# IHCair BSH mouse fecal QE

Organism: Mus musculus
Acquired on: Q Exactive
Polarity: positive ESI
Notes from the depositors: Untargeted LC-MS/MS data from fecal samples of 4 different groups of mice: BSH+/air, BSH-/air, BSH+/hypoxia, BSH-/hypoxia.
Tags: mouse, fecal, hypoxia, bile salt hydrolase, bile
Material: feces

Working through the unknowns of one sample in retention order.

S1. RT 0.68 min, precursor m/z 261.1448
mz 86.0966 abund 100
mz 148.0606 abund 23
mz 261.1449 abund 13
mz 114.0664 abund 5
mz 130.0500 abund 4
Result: Likely Leu-Glu, CC(C)CC(N)C(=O)NC(CCC(=O)O)C(=O)O or a close isomer (C11H20N2O5, [M+H]+). Estimated probability 0.88.
Possible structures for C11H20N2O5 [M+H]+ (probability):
- Leu-Glu, CC(C)CC(N)C(=O)NC(CCC(=O)O)C(=O)O 0.88
- something else 0.12
Assigned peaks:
- 261.1449: C11H21N2O5+ (precursor)
- 148.0606: C5H10NO4+
- 130.0500: C5H8NO3+
- 86.0966: C5H12N+

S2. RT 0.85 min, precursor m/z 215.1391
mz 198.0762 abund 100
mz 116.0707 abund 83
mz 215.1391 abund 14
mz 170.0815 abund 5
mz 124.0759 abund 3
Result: The ion is C10H19N2O3+. Much of the strong signal is not assigned to this ion.

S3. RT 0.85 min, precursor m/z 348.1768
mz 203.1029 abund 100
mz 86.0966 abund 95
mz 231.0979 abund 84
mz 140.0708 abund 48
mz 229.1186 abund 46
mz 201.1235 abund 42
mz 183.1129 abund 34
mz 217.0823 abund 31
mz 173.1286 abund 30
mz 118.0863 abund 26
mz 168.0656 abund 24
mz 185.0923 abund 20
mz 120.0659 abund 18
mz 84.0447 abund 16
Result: Likely formula C14H25N3O7 ([M+H]+, ion C14H26N3O7+). Estimated probability 1.00.
Possible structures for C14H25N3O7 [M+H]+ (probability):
- Thr-Glu-Val, CC(C)C(NC(=O)C(CCC(=O)O)NC(=O)C(N)C(C)O)C(=O)O 0.16
- Ile-Asp-Thr, CCC(C)C(N)C(=O)NC(CC(=O)O)C(=O)NC(C(=O)O)C(C)O 0.03
- something else 0.81
Assigned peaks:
- 231.0979: C9H15N2O5+
- 229.1186: C10H17N2O4+
- 217.0823: C8H13N2O5+
- 203.1029: C8H15N2O4+
- 201.1235: C9H17N2O3+
- 185.0923: C8H13N2O3+
- 183.1129: C9H15N2O2+
- 173.1286: C8H17N2O2+
- 168.0656: C8H10NO3+
- 140.0708: C7H10NO2+
- 120.0659: C4H10NO3+
- 118.0863: C5H12NO2+
- 86.0966: C5H12N+
- 84.0447: C4H6NO+

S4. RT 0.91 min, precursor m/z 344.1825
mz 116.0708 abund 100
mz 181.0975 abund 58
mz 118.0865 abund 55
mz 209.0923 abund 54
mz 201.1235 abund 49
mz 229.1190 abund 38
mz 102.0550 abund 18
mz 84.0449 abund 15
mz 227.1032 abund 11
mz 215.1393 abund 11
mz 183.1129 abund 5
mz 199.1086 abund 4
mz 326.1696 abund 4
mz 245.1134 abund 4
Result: Likely Glu-Val-Pro, CC(C)C(NC(=O)C(N)CCC(=O)O)C(=O)N1CCCC1C(=O)O or a close isomer (C15H25N3O6, [M+H]+). Class: Carboxylic acids and derivatives. Estimated probability 0.72.
Possible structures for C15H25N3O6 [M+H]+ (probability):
- Glu-Val-Pro, CC(C)C(NC(=O)C(N)CCC(=O)O)C(=O)N1CCCC1C(=O)O 0.72
- something else 0.28
Assigned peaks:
- 229.1190: C10H17N2O4+
- 227.1032: C10H15N2O4+
- 215.1393: C10H19N2O3+
- 209.0923: C10H13N2O3+
- 201.1235: C9H17N2O3+
- 199.1086: C9H15N2O3+
- 183.1129: C9H15N2O2+
- 181.0975: C9H13N2O2+
- 118.0865: C5H12NO2+
- 116.0708: C5H10NO2+
- 102.0550: C4H8NO2+
- 84.0449: C4H6NO+

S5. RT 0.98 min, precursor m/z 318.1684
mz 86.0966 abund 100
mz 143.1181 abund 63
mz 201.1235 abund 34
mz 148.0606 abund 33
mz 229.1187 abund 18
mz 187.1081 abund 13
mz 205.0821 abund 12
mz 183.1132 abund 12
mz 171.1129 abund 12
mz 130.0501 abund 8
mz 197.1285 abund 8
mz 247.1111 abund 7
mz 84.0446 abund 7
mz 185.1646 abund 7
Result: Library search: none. No formula scored well. Fragments with one fitting formula: 171.1129 C8H15N2O2+, 148.0606 C5H10NO4+, 143.1181 C7H15N2O+, 130.0501 C5H8NO3+, 86.0966 C5H12N+, 84.0446 C4H6NO+.

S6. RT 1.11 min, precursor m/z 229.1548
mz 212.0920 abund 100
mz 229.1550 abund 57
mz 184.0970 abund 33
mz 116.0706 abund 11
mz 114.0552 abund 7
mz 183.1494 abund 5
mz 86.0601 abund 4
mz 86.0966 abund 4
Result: Likely formula C11H20N2O3 ([M+H]+, ion C11H21N2O3+).

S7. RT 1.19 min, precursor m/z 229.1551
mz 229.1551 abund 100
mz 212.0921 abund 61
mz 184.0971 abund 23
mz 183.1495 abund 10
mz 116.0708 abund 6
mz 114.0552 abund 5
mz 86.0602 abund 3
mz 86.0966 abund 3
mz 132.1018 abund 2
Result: Likely formula C11H20N2O3 ([M+H]+, ion C11H21N2O3+).

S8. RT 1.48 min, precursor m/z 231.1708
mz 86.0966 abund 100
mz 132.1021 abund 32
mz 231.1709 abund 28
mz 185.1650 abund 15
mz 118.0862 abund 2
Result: [M+H]+ of C11H22N2O3; a weak lead is H-Ile-Val-OH, CCC(C)C(N)C(=O)NC(C(=O)O)C(C)C or something close to it. Class: Carboxylic acids and derivatives. Estimated probability 0.55.
Possible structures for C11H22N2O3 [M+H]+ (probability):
- H-Ile-Val-OH, CCC(C)C(N)C(=O)NC(C(=O)O)C(C)C 0.50
- Leucylvaline, CC(C)CC(N)C(=O)NC(C(=O)O)C(C)C 0.06
- something else 0.44
Assigned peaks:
- 231.1709: C11H23N2O3+ (precursor)
- 185.1650: C10H21N2O+ (CH2O2 lost)
- 132.1021: C6H14NO2+ (C5H9NO lost)
- 86.0966: C5H12N+

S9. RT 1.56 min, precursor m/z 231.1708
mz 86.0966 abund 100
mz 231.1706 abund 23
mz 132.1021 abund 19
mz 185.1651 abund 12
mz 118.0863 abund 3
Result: [M+H]+ of C11H22N2O3; a weak lead is H-Ile-Val-OH, CCC(C)C(N)C(=O)NC(C(=O)O)C(C)C or something close to it. Class: Carboxylic acids and derivatives. Estimated probability 0.51.
Possible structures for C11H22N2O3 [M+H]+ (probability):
- H-Ile-Val-OH, CCC(C)C(N)C(=O)NC(C(=O)O)C(C)C 0.51
- Leucylvaline, CC(C)CC(N)C(=O)NC(C(=O)O)C(C)C 0.06
- something else 0.43
Assigned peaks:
- 231.1706: C11H23N2O3+ (precursor)
- 185.1651: C10H21N2O+ (CH2O2 lost)
- 132.1021: C6H14NO2+ (C5H9NO lost)
- 86.0966: C5H12N+

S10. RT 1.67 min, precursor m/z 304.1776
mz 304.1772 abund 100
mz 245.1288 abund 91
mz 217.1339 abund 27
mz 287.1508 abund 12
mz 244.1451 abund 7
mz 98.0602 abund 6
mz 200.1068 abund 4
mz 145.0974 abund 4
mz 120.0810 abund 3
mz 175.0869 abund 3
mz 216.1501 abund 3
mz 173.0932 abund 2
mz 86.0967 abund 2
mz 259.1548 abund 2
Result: Likely N=C(N)NCCCC1NC(=O)C(Cc2ccccc2)NC1=O or a close isomer (C15H21N5O2, [M+H]+). Class: Carboxylic acids and derivatives. Estimated probability 0.75.
Possible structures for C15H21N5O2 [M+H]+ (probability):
- N=C(N)NCCCC1NC(=O)C(Cc2ccccc2)NC1=O 0.75
- something else 0.25
Assigned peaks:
- 304.1772: C15H22N5O2+ (precursor)
- 287.1508: C15H19N4O2+ (NH3 lost)
- 245.1288: C14H17N2O2+ (CH5N3 lost)
- 244.1451: C14H18N3O+ (CH4N2O lost)
- 217.1339: C13H17N2O+ (C2H5N3O lost)
- 200.1068: C13H14NO+
- 145.0974: C6H13N2O2+
- 98.0602: C5H8NO+

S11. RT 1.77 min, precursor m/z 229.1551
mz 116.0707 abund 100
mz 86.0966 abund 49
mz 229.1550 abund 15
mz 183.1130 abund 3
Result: [M+H]+ of C11H20N2O3; a weak lead is H-Ile-Pro-OH, CCC(C)C(N)C(=O)N1CCCC1C(=O)O or something close to it. Class: Carboxylic acids and derivatives. Estimated probability 0.64.
Possible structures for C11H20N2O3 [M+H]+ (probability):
- H-Ile-Pro-OH, CCC(C)C(N)C(=O)N1CCCC1C(=O)O 0.39
- Leucylproline, CC(C)CC(N)C(=O)N1CCCC1C(=O)O 0.27
- 1-[(2S)-2-aminohexanoyl]pyrrolidine-2-carboxylic acid, CCCCC(N)C(=O)N1CCCC1C(=O)O 0.03
- something else 0.31
Assigned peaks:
- 229.1550: C11H21N2O3+ (precursor)
- 116.0707: C5H10NO2+
- 86.0966: C5H12N+

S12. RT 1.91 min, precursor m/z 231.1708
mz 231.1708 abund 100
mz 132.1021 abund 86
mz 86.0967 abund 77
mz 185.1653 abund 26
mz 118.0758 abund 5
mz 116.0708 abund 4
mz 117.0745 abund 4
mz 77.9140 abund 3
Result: Likely formula C11H22N2O3 ([M+H]+, ion C11H23N2O3+). Class: Carboxylic acids and derivatives. Estimated probability 0.98.
Possible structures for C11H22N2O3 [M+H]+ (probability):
- Valylleucine, CC(C)CC(NC(=O)C(N)C(C)C)C(=O)O 0.25
- ValylIsoleucine, CCC(C)C(NC(=O)C(N)C(C)C)C(=O)O 0.11
- Leucylvaline, CC(C)CC(N)C(=O)NC(C(=O)O)C(C)C 0.04
- something else 0.60
Assigned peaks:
- 231.1708: C11H23N2O3+ (precursor)
- 185.1653: C10H21N2O+ (CH2O2 lost)
- 132.1021: C6H14NO2+ (C5H9NO lost)
- 116.0708: C5H10NO2+
- 86.0967: C5H12N+

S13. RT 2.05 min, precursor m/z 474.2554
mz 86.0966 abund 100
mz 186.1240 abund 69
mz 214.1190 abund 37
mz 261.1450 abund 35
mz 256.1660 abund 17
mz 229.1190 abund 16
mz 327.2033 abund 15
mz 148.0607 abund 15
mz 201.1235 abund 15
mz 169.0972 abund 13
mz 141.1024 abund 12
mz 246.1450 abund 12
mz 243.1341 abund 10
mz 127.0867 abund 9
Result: Tentative composition C20H36N5O8+. This scan alone may not settle the call. Estimated probability 0.70.
Assigned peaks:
- 327.2033: C15H27N4O4+
- 261.1450: C11H21N2O5+
- 256.1660: C12H22N3O3+
- 246.1450: C10H20N3O4+
- 243.1341: C11H19N2O4+
- 229.1190: C10H17N2O4+
- 214.1190: C9H16N3O3+
- 201.1235: C9H17N2O3+
- 186.1240: C8H16N3O2+
- 169.0972: C8H13N2O2+
- 148.0607: C5H10NO4+
- 141.1024: C7H13N2O+
- 127.0867: C6H11N2O+
- 86.0966: C5H12N+

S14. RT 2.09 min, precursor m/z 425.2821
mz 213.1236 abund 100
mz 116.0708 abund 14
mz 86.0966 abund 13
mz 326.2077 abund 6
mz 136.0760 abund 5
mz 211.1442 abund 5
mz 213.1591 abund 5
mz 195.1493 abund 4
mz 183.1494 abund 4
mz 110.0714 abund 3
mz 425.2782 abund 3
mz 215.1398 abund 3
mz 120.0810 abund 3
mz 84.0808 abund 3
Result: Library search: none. No formula scored well. Fragments with one fitting formula: 136.0760 C8H10NO+, 116.0708 C5H10NO2+, 86.0966 C5H12N+.

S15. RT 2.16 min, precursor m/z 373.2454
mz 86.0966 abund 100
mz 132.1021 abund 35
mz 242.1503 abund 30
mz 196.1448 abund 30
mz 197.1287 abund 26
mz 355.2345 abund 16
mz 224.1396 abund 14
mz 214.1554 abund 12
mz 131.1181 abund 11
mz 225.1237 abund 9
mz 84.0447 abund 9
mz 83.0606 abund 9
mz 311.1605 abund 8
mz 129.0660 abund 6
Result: [M+H]+ of C17H32N4O5; a weak lead is Gln-Leu-Ile, CCC(C)C(NC(=O)C(CC(C)C)NC(=O)C(N)CCC(N)=O)C(=O)O or something close to it. Class: Carboxylic acids and derivatives. Estimated probability 0.51.
Assigned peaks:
- 355.2345: C17H31N4O4+ (H2O lost)
- 242.1503: C11H20N3O3+
- 225.1237: C11H17N2O3+
- 224.1396: C11H18N3O2+
- 214.1554: C10H20N3O2+
- 197.1287: C10H17N2O2+
- 196.1448: C10H18N3O+
- 132.1021: C6H14NO2+
- 131.1181: C6H15N2O+
- 129.0660: C5H9N2O2+
- 86.0966: C5H12N+
- 84.0447: C4H6NO+
- 83.0606: C4H7N2+

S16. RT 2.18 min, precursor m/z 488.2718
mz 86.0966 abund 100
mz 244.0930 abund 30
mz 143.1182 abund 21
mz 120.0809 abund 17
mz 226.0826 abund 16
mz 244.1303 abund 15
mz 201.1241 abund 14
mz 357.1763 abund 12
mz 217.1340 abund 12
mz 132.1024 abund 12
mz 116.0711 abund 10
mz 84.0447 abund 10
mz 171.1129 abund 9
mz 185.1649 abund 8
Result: Tentative composition C21H38N5O8+. Estimated probability 0.78.
Assigned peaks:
- 357.1763: C15H25N4O6+
- 244.1303: C10H18N3O4+
- 244.0930: C9H14N3O5+
- 226.0826: C9H12N3O4+
- 217.1340: C13H17N2O+
- 201.1241: C9H17N2O3+
- 185.1649: C10H21N2O+
- 171.1129: C8H15N2O2+
- 143.1182: C7H15N2O+
- 132.1024: C6H14NO2+
- 120.0809: C8H10N+
- 116.0711: C5H10NO2+
- 86.0966: C5H12N+
- 84.0447: C4H6NO+

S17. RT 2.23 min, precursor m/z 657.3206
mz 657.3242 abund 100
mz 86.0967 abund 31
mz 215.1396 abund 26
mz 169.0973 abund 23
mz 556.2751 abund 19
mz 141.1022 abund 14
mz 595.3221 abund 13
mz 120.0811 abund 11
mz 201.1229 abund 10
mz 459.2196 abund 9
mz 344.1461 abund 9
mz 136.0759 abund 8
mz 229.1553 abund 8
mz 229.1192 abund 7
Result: Likely formula C30H46N6O9 ([M+Na]+, ion C30H46N6NaO9+). This scan alone may not settle the call. Estimated probability 0.76.
Possible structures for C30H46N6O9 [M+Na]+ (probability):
- CC(C)CC(NC(=O)C1CCCN1C(=O)C1CCC(=O)N1)C(=O)N1CCCC1C(=O)N1CCCC1C(=O)NC(C(=O)O)C(C)O (in silico) 0.09
- CCC(C)C(NC(=O)C1CCCN1C(=O)C1CCC(=O)N1)C(=O)N1CCCC1C(=O)N1CCCC1C(=O)NC(C(=O)O)C(C)O (in silico) 0.05
- something else 0.86
Assigned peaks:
- 657.3242: C30H46N6NaO9+ (precursor)
- 595.3221: C29H44N6NaO6+ (CH2O3 lost)
- 556.2751: C26H39N5NaO7+
- 229.1553: C11H21N2O3+
- 215.1396: C10H19N2O3+
- 201.1229: C9H17N2O3+
- 169.0973: C8H13N2O2+
- 141.1022: C7H13N2O+
- 136.0759: C8H10NO+
- 120.0811: C8H10N+
- 86.0967: C5H12N+

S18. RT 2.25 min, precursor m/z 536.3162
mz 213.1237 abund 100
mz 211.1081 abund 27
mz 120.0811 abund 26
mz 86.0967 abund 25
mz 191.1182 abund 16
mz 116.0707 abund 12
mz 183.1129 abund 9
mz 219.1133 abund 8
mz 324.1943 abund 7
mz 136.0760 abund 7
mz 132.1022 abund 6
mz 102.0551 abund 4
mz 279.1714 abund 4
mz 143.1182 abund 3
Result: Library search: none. Ranked ion formulas (unconfirmed): C28H46N3O5S+, score 0.53. If C28H46N3O5S+: assigned ions: 219.1133 C12H15N2O2+, 213.1237 C10H17N2O3+, 211.1081 C10H15N2O3+, 191.1182 C11H15N2O+, 183.1129 C9H15N2O2+, 136.0760 C8H10NO+, 132.1022 C6H14NO2+, 120.0811 C8H10N+, 116.0707 C5H10NO2+, 102.0551 C4H8NO2+, 86.0967 C5H12N+.

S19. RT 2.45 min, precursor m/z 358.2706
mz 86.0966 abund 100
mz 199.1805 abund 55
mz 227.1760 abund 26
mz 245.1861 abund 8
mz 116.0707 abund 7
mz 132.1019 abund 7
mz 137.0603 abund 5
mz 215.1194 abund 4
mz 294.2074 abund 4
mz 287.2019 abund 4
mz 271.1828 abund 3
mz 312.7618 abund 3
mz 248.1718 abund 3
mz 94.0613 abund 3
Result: Likely formula C18H35N3O4 ([M+H]+, ion C18H36N3O4+). Estimated probability 0.97.
Possible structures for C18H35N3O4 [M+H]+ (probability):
- Leu-leu-leu, CC(C)CC(N)C(=O)NC(CC(C)C)C(=O)NC(CC(C)C)C(=O)O 0.15
- Ile-Ile-Ile, CCC(C)C(N)C(=O)NC(C(=O)NC(C(=O)O)C(C)CC)C(C)CC 0.04
- something else 0.81
Assigned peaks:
- 245.1861: C12H25N2O3+
- 227.1760: C12H23N2O2+
- 199.1805: C11H23N2O+
- 137.0603: C8H9O2+
- 132.1019: C6H14NO2+
- 116.0707: C5H10NO2+
- 86.0966: C5H12N+

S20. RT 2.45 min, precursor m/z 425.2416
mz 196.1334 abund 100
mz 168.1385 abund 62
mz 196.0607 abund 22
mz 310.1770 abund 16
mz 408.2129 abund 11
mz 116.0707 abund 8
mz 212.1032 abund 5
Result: Likely formula C20H32N4O6 ([M+H]+, ion C20H33N4O6+). Estimated probability 0.78.
Assigned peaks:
- 408.2129: C20H30N3O6+ (NH3 lost)
- 310.1770: C15H24N3O4+
- 212.1032: C9H14N3O3+
- 196.1334: C11H18NO2+
- 196.0607: C9H10NO4+
- 168.1385: C10H18NO+
- 116.0707: C5H10NO2+

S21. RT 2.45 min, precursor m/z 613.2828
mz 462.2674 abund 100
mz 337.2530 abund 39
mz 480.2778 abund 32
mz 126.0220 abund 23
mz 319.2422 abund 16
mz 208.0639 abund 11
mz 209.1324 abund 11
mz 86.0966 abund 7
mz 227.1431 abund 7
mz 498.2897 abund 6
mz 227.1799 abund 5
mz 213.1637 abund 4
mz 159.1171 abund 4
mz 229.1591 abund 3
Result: The ion is C26H49N2O10S2+.

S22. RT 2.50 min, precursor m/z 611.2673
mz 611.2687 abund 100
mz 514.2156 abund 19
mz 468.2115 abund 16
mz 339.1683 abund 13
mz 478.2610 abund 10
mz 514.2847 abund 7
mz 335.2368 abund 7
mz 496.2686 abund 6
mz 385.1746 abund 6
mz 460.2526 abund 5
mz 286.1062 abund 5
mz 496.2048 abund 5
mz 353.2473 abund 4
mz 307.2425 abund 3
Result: Likely formula C26H43NO10S2 ([M+NH4]+, ion C26H47N2O10S2+). Class: Steroids and steroid derivatives. This scan alone may not settle the call. Estimated probability 0.85.
Possible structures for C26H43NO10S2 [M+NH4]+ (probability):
- Taurocholenate sulfate, CC(C=CC(=O)NCCS(=O)(=O)O)C1CCC2C3C(O)CC4CC(OS(=O)(=O)O)CCC4(C)C3CC(O)C12C 0.08
- CC(CCC(=O)NCCS(=O)(=O)O)C1CCC2C3C(OS(=O)(=O)O)CC4CC(=O)CCC4(C)C3CC(O)C12C (in silico) 0.06
- CC(CCC(=O)NCCS(=O)(=O)O)C1CCC2C3C(O)CC4CC(=O)CCC4(C)C3CC(OS(=O)(=O)O)C12C (in silico) 0.04
- something else 0.82
Assigned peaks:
- 611.2687: C26H47N2O10S2+ (precursor)
- 514.2847: C26H44NO7S+ (H3NO3S lost)
- 514.2156: C21H40NO9S2+ (C5H7NO lost)
- 496.2686: C26H40O9+•
- 496.2048: C21H38NO8S2+
- 468.2115: C23H36N2O4S2+•

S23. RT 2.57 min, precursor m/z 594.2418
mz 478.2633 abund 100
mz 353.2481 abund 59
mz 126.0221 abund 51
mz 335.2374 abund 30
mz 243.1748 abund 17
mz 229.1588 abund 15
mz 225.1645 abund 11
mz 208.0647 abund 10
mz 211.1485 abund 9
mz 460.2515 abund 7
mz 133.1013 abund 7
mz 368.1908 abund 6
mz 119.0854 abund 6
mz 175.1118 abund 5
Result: Likely formula C26H43NO10S2 ([M+H]+, ion C26H44NO10S2+). Estimated probability 0.89.
Possible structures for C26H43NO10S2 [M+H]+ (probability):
- CC(CCC(=O)NCCS(=O)(=O)O)C1CCC2C3C(OS(=O)(=O)O)CC4CC(=O)CCC4(C)C3CC(O)C12C (in silico) 0.08
- CC(CCC(=O)NCCS(=O)(=O)O)C1CCC2C3C(O)C=C4CC(OS(=O)(=O)O)CCC4(C)C3CC(O)C12C 0.07
- CC(CCC(=O)NCCS(=O)(=O)O)C1CCC2C3C(O)CC4CC(=O)CCC4(C)C3CC(OS(=O)(=O)O)C12C (in silico) 0.06
- something else 0.79
Assigned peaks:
- 353.2481: C24H33O2+
- 335.2374: C24H31O+
- 243.1748: C17H23O+
- 229.1588: C16H21O+
- 225.1645: C17H21+
- 211.1485: C16H19+
- 208.0647: C7H14NO4S+
- 175.1118: C12H15O+
- 133.1013: C10H13+
- 126.0221: C2H8NO3S+
- 119.0854: C9H11+

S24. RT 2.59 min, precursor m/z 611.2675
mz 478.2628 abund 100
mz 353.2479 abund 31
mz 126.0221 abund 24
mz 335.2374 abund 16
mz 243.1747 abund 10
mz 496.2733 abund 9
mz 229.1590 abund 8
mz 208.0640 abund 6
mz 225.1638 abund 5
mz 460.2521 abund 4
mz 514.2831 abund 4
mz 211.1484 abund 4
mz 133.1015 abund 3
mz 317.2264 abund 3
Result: Likely formula C26H43NO10S2 ([M+NH4]+, ion C26H47N2O10S2+).

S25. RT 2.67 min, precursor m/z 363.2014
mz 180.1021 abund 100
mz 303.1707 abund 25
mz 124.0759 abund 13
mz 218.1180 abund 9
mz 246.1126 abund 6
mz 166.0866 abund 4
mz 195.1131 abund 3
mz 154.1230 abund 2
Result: Tentative composition C18H27N4O4+. Estimated probability 0.65.
Assigned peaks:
- 303.1707: C17H23N2O3+ (CH4N2O lost)
- 246.1126: C14H16NO3+
- 218.1180: C13H16NO2+
- 180.1021: C10H14NO2+
- 166.0866: C9H12NO2+
- 124.0759: C7H10NO+

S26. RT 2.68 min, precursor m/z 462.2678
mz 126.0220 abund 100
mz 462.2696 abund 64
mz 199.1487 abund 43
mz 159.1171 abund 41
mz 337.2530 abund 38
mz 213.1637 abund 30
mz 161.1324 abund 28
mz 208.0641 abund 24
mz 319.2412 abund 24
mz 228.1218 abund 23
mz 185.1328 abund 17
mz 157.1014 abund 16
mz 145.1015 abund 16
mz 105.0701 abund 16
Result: Tentative composition C26H40NO4S+. May be an in-source fragment. Estimated probability 0.64.
Assigned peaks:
- 462.2696: C26H40NO4S+ (precursor)
- 337.2530: C24H33O+
- 213.1637: C16H21+
- 208.0641: C7H14NO4S+
- 199.1487: C15H19+
- 185.1328: C14H17+
- 161.1324: C12H17+
- 159.1171: C12H15+
- 157.1014: C12H13+
- 145.1015: C11H13+
- 126.0220: C2H8NO3S+
- 105.0701: C8H9+

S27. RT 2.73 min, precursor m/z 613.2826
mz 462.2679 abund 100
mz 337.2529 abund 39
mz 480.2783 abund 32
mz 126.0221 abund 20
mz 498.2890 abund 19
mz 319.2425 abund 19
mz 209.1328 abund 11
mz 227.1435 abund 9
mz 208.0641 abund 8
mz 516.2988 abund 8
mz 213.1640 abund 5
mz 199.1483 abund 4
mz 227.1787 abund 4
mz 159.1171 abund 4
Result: The ion is C26H49N2O10S2+.

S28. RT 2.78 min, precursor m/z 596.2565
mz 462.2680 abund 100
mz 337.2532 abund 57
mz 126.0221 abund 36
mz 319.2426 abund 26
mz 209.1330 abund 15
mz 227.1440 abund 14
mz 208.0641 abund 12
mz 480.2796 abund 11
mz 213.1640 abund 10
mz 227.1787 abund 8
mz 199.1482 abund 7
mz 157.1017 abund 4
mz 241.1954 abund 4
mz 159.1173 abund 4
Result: The ion is C26H46NO10S2+. Class: Steroids and steroid derivatives. Estimated probability 0.97.
Assigned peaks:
- 480.2796: C22H42NO10+
- 337.2532: C24H33O+
- 319.2426: C24H31+
- 227.1440: C16H19O+
- 213.1640: C16H21+
- 209.1330: C16H17+
- 208.0641: C7H14NO4S+
- 199.1482: C15H19+
- 157.1017: C12H13+
- 126.0221: C2H8NO3S+

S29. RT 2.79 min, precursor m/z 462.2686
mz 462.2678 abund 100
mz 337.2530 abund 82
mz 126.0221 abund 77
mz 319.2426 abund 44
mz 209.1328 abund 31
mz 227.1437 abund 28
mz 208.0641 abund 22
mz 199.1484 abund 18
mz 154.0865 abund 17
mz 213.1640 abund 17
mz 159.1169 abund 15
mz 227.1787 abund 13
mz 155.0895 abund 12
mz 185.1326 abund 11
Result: Tentative composition C26H40NO4S+. Estimated probability 0.64.
Assigned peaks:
- 462.2678: C26H40NO4S+ (precursor)
- 337.2530: C24H33O+
- 319.2426: C24H31+
- 227.1437: C16H19O+
- 213.1640: C16H21+
- 209.1328: C16H17+
- 208.0641: C7H14NO4S+
- 199.1484: C15H19+
- 185.1326: C14H17+
- 159.1169: C12H15+
- 155.0895: C9H15S+
- 154.0865: C8H12NO2+
- 126.0221: C2H8NO3S+
